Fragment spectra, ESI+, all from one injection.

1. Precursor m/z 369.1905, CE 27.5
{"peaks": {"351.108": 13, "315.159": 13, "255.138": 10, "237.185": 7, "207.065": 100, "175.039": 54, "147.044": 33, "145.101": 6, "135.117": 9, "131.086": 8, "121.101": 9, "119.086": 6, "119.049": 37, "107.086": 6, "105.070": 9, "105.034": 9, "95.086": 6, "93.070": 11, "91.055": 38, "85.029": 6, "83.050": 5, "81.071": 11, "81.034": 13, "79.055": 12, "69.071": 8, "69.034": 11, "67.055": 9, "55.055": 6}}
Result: Precursor loses 3 H2O to 315.159. Ranked ion formulas (unconfirmed): C19H29O7+ (score 0.79, explains 72%). Top candidate: [M+H]+ of C19H28O7. Assuming C19H29O7+: fragment formulas: 315.159 C19H23O4+, 255.138 C17H19O2+, 237.185 C15H25O2+, 207.065 C11H11O4+, 175.039 C10H7O3+, 147.044 C9H7O2+, 145.101 C11H13+, 135.117 C10H15+, 131.086 C10H11+, 121.101 C9H13+, 119.086 C9H11+, 119.049 C8H7O+, 107.086 C8H11+, 105.070 C8H9+, 105.034 C7H5O+, 95.086 C7H11+, 93.070 C7H9+, 91.055 C7H7+, 85.029 C4H5O2+, 83.050 C5H7O+, 81.071 C6H9+, 81.034 C5H5O+, 79.055 C6H7+, 69.071 C5H9+, 69.034 C4H5O+, 67.055 C5H7+, 55.055 C4H7+. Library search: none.

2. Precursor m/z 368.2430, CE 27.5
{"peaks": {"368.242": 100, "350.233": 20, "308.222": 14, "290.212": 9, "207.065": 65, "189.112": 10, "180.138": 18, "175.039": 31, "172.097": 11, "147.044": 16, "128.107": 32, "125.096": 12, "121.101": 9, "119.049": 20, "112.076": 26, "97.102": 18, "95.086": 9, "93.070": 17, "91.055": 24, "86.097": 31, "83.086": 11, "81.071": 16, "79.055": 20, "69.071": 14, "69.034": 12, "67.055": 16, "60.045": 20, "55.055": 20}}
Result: The ion is C20H34NO5+.
Peaks: 55.055: C4H7+; 60.045: C2H6NO+; 67.055: C5H7+; 69.034: C4H5O+; 69.071: C5H9+; 79.055: C6H7+; 81.071: C6H9+; 83.086: C6H11+; 86.097: C5H12N+; 91.055: C7H7+; 93.070: C7H9+; 95.086: C7H11+; 97.102: C7H13+; 112.076: C6H10NO+; 119.049: C8H7O+; 121.101: C9H13+; 125.096: C8H13O+; 128.107: C7H14NO+; 147.044: C9H7O2+; 172.097: C8H14NO3+; 175.039: C10H7O3+; 180.138: C11H18NO+; 189.112: C9H17O4+; 290.212: C18H28NO2+; 308.222: C18H30NO3+; 350.233: C20H32NO4+; 368.242: precursor

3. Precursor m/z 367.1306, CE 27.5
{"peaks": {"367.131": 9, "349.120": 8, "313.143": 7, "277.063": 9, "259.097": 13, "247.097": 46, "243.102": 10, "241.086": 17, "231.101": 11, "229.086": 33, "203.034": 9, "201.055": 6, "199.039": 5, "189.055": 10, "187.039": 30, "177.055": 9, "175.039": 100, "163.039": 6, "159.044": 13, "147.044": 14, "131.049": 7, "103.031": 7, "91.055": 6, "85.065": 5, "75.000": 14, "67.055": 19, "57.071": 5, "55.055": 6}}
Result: Ion formula probably C19H24ClO5+.
Possible structures for C19H23ClO5 [M+H]+ (probability): 3''-Chloro-3''-deoxytriphasiol, CC(C)C(=O)Cc1c(OCC(O)C(C)(C)Cl)ccc2ccc(=O)oc12: 38%; none of these: 62%
Peaks: 55.055: C4H7+; 57.071: C4H9+; 67.055: C5H7+; 75.000: C3H4Cl+; 85.065: C5H9O+; 91.055: C7H7+; 103.031: C5H8Cl+; 131.049: C9H7O+; 147.044: C9H7O2+; 159.044: C10H7O2+; 163.039: C9H7O3+; 175.039: C10H7O3+; 177.055: C10H9O3+; 187.039: C11H7O3+; 189.055: C11H9O3+; 199.039: C12H7O3+; 201.055: C12H9O3+; 203.034: C11H7O4+; 229.086: C14H13O3+; 231.101: C14H15O3+; 243.102: C15H15O3+; 247.097: C14H15O4+; 259.097: C15H15O4+; 277.063: C15H14ClO3+; 313.143: C19H21O4+; 349.120: C19H22ClO4+; 367.131: precursor

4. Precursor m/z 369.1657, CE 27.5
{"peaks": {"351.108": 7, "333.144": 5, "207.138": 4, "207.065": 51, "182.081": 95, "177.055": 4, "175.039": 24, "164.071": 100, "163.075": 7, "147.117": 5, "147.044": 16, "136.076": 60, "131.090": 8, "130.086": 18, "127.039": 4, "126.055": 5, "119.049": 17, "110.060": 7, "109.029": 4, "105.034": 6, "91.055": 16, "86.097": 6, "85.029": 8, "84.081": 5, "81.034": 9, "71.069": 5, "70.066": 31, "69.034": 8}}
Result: Likely formula C17H24N2O7 ([M+H]+, ion C17H25N2O7+).
Peaks: 69.034: C4H5O+; 70.066: C4H8N+; 81.034: C5H5O+; 84.081: C5H10N+; 85.029: C4H5O2+; 86.097: C5H12N+; 91.055: C7H7+; 105.034: C7H5O+; 110.060: C6H8NO+; 119.049: C8H7O+; 126.055: C6H8NO2+; 130.086: C6H12NO2+; 136.076: C8H10NO+; 147.044: C9H7O2+; 147.117: C11H15+; 163.075: C10H11O2+; 164.071: C9H10NO2+; 175.039: C10H7O3+; 177.055: C10H9O3+; 182.081: C9H12NO3+; 207.065: C11H11O4+; 207.138: C13H19O2+; 333.144: C17H21N2O5+

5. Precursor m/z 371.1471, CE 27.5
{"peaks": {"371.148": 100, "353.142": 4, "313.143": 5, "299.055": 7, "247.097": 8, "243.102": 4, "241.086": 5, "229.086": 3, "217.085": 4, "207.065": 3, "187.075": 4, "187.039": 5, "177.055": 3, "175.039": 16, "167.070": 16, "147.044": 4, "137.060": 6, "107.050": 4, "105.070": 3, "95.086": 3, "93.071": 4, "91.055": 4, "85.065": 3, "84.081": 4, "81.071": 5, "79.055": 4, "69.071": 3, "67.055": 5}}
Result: Low-mass fragments fit 107.050 C7H7O+, 105.070 C8H9+, 91.055 C7H7+. Possible markers: 91.055 (benzyl or tropylium). Formula: undetermined. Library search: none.

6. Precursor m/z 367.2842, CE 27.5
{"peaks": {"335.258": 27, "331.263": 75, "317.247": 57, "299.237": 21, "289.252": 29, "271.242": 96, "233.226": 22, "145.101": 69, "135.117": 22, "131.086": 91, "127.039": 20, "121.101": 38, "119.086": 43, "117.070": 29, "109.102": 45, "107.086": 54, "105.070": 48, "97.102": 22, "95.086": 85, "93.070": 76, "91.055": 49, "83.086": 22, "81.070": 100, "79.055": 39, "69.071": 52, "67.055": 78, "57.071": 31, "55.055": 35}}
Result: Likely formula C22H38O4 ([M+H]+, ion C22H39O4+).
Possible structures for C22H38O4 [M+H]+ (probability): CCCCCCC=CCCCCCCCC=C1C(=O)OC(C)(OC)C1O (in silico): 12%; 3-prop-2-enoxycarbonyloctadec-4-enoic acid, C=CCOC(=O)C(C=CCCCCCCCCCCCCC)CC(=O)O: 4%; none of these: 84%
Peaks: 55.055: C4H7+; 57.071: C4H9+; 67.055: C5H7+; 69.071: C5H9+; 79.055: C6H7+; 81.070: C6H9+; 83.086: C6H11+; 91.055: C7H7+; 93.070: C7H9+; 95.086: C7H11+; 97.102: C7H13+; 105.070: C8H9+; 107.086: C8H11+; 109.102: C8H13+; 117.070: C9H9+; 119.086: C9H11+; 121.101: C9H13+; 127.039: C6H7O3+; 131.086: C10H11+; 135.117: C10H15+; 145.101: C11H13+; 233.226: C17H29+; 271.242: C20H31+; 299.237: C21H31O+; 317.247: C21H33O2+; 331.263: C22H35O2+; 335.258: C21H35O3+

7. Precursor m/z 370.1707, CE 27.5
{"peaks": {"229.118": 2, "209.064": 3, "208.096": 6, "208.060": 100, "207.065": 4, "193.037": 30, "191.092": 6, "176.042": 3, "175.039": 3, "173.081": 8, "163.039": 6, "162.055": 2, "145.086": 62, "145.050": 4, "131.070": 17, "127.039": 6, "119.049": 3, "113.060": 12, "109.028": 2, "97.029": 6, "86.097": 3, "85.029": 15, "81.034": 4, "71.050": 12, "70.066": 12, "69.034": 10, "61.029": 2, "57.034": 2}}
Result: The ion is C14H28NO10+.
Peaks: 69.034: C4H5O+; 71.050: C4H7O+; 85.029: C4H5O2+; 97.029: C5H5O2+; 113.060: C6H9O2+; 127.039: C6H7O3+; 131.070: C6H11O3+; 145.086: C7H13O3+; 163.039: C9H7O3+; 173.081: C8H13O4+; 191.092: C8H15O5+; 193.037: C9H7NO4+•; 207.065: C11H11O4+; 208.096: C11H14NO3+

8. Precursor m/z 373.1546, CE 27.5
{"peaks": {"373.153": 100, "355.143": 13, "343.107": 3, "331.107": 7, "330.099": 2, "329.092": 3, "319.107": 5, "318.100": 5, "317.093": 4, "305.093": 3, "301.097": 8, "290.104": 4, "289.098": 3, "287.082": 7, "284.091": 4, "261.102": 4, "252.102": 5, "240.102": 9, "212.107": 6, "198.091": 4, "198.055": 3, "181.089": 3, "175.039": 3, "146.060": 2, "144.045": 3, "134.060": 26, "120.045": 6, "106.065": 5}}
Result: Ion formula probably C23H21N2O3+.
Peaks: 106.065: C7H8N+; 120.045: C7H6NO+; 134.060: C8H8NO+; 144.045: C9H6NO+; 146.060: C9H8NO+; 175.039: C10H7O3+; 181.089: C13H11N+•; 198.055: C12H8NO2+; 198.091: C13H12NO+; 212.107: C14H14NO+; 240.102: C15H14NO2+; 252.102: C16H14NO2+; 261.102: C17H13N2O+; 287.082: C18H11N2O2+; 289.098: C18H13N2O2+; 301.097: C19H13N2O2+; 305.093: C18H13N2O3+; 317.093: C19H13N2O3+; 318.100: C19H14N2O3+•; 319.107: C19H15N2O3+; 329.092: C20H13N2O3+; 343.107: C21H15N2O3+; 373.153: precursor

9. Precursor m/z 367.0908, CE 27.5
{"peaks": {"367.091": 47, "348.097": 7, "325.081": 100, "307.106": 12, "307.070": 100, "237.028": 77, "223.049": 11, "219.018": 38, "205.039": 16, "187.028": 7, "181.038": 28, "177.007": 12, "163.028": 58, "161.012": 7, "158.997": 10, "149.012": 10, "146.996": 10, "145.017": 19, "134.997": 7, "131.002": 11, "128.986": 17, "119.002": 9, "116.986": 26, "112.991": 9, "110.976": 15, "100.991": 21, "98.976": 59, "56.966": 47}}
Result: Probably not a sample metabolite as such: calcium adduct ion, CaC12H23O10+.

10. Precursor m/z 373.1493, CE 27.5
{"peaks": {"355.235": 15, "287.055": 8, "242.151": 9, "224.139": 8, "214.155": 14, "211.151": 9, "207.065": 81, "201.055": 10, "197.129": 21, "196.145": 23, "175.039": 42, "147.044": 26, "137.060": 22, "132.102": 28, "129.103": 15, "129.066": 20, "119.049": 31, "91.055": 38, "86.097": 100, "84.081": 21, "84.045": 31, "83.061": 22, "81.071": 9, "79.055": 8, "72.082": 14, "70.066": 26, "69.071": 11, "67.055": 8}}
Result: Low-mass fragments fit 137.060 C8H9O2+, 132.102 C6H14NO2+, 129.103 C6H13N2O+, 129.066 C5H9N2O2+, 91.055 C7H7+. Possible markers: 91.055 (benzyl or tropylium). Formula: undetermined. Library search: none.

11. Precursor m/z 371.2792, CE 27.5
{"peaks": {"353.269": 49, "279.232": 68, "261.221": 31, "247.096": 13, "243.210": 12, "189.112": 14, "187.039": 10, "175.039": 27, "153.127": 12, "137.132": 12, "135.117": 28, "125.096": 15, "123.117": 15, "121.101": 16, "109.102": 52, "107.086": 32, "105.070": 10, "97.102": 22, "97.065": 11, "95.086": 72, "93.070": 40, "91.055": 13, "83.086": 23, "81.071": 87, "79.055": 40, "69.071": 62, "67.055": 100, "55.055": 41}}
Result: The ion is C21H39O5+.
Peaks: 55.055: C4H7+; 67.055: C5H7+; 69.071: C5H9+; 79.055: C6H7+; 81.071: C6H9+; 83.086: C6H11+; 91.055: C7H7+; 93.070: C7H9+; 95.086: C7H11+; 97.065: C6H9O+; 97.102: C7H13+; 105.070: C8H9+; 107.086: C8H11+; 109.102: C8H13+; 121.101: C9H13+; 123.117: C9H15+; 125.096: C8H13O+; 135.117: C10H15+; 137.132: C10H17+; 153.127: C10H17O+; 189.112: C9H17O4+; 243.210: C18H27+; 261.221: C18H29O+; 279.232: C18H31O2+; 353.269: C21H37O4+

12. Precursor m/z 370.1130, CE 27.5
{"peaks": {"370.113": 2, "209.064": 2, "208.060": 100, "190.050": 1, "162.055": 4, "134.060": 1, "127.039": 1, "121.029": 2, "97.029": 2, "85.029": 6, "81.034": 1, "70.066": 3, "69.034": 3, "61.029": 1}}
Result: Ion formula probably C16H20NO9+. The call may need more than this one scan.
Peaks: 85.029: C4H5O2+; 162.055: C9H8NO2+; 208.060: C10H10NO4+; 370.113: precursor

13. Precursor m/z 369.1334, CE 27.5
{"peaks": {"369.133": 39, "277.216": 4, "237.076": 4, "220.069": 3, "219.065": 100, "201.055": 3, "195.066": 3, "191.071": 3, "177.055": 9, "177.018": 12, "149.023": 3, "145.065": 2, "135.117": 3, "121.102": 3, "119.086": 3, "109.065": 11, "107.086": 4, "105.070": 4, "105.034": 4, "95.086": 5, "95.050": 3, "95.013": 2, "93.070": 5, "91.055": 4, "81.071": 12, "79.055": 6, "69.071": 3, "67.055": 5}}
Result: Likely formula C21H20O6 ([M+H]+, ion C21H21O6+).
Peaks: 67.055: C5H7+; 79.055: C6H7+; 81.071: C6H9+; 91.055: C7H7+; 93.070: C7H9+; 95.086: C7H11+; 105.070: C8H9+; 107.086: C8H11+; 109.065: C7H9O+; 177.018: C9H5O4+; 177.055: C10H9O3+; 219.065: C12H11O4+; 237.076: C12H13O5+; 369.133: precursor

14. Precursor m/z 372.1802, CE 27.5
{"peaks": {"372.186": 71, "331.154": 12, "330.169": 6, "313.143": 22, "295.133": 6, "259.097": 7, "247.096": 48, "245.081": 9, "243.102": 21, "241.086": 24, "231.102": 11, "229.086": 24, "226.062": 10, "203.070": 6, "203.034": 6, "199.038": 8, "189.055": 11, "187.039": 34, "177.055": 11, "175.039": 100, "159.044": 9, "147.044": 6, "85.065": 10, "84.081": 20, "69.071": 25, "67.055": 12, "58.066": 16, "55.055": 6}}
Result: Ranked ion formulas (unconfirmed): C21H26NO5+ (score 0.76, explains 77%). Top candidate: [M+H]+ of C21H25NO5. Assuming C21H26NO5+: fragment formulas: 331.154 C19H23O5+, 313.143 C19H21O4+, 295.133 C19H19O3+, 259.097 C15H15O4+, 247.096 C14H15O4+, 245.081 C14H13O4+, 243.102 C15H15O3+, 241.086 C15H13O3+, 231.102 C14H15O3+, 229.086 C14H13O3+, 203.070 C12H11O3+, 203.034 C11H7O4+, 199.038 C12H7O3+, 189.055 C11H9O3+, 187.039 C11H7O3+, 177.055 C10H9O3+, 175.039 C10H7O3+, 159.044 C10H7O2+, 147.044 C9H7O2+, 85.065 C5H9O+, 84.081 C5H10N+, 69.071 C5H9+, 67.055 C5H7+, 58.066 C3H8N+, 55.055 C4H7+. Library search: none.

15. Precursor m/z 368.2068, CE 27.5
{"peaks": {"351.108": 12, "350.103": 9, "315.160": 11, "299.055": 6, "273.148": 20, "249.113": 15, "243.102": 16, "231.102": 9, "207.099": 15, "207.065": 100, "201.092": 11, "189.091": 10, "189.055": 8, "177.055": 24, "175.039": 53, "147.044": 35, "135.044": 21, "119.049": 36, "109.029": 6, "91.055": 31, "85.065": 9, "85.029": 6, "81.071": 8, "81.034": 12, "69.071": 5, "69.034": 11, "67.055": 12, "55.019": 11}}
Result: Likely formula C19H26O6 ([M+NH4]+, ion C19H30NO6+).
Peaks: 55.019: C3H3O+; 67.055: C5H7+; 69.034: C4H5O+; 69.071: C5H9+; 81.034: C5H5O+; 81.071: C6H9+; 85.029: C4H5O2+; 85.065: C5H9O+; 91.055: C7H7+; 109.029: C6H5O2+; 119.049: C8H7O+; 135.044: C8H7O2+; 147.044: C9H7O2+; 175.039: C10H7O3+; 177.055: C10H9O3+; 189.055: C11H9O3+; 189.091: C12H13O2+; 201.092: C13H13O2+; 207.065: C11H11O4+; 249.113: C14H17O4+; 273.148: C17H21O3+; 315.160: C19H23O4+

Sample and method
Species named by the depositors: Citrus trifoliata
Mass spectrometer: Q Exactive
Title: Reference metabolome of Citrus trifoliata, several tissues, redundant spectra removed
